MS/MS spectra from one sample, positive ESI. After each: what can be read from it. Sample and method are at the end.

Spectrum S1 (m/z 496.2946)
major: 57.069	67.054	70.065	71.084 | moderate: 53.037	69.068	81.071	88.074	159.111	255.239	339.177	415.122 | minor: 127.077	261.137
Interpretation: Tentative composition C28H44NNaO3P+. Another ion of the same compound would help confirm this. Confidence 0.78. Eluted at 178 s.
Assigned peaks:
m/z 57.069 C4H9+
m/z 67.054 C5H7+
m/z 70.065 C4H8N+
m/z 71.084 C5H11+
m/z 81.071 C6H9+

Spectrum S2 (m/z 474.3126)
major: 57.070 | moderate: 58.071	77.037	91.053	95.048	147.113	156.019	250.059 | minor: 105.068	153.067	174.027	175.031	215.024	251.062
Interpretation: Tentative composition C28H45NO3P+. Class: Benzene and substituted derivatives. Confidence 0.79. Eluted at 179 s.
Assigned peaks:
m/z 57.070 C4H9+
m/z 77.037 C6H5+
m/z 91.053 C7H7+
m/z 105.068 C8H9+
Ranked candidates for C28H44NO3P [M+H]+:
CC(C)(C)c1ccc(OP(N)(=O)Oc2ccc(C(C)(C)C)cc2C(C)(C)C)c(C(C)(C)C)c1 (in silico), p=0.15
other, p=0.85

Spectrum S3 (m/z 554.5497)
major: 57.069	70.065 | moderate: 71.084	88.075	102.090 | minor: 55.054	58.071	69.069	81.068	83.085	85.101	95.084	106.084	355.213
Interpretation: Tentative composition C35H72NO3+. Confidence 0.88. Eluted at 180 s.
Assigned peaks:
m/z 55.054 C4H7+
m/z 57.069 C4H9+
m/z 69.069 C5H9+
m/z 71.084 C5H11+
m/z 81.068 C6H9+
m/z 83.085 C6H11+
m/z 85.101 C6H13+
m/z 95.084 C7H11+

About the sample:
Sample origin: Antarctic bacteria
Acquired on: Agilent QTOF
Medium: ISP4
Treatment: lipopolysaccharide (LPS)
Dataset: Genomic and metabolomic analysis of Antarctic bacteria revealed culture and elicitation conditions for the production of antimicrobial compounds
Tags: Metabolome, Antarctic, Bacteria
Accession: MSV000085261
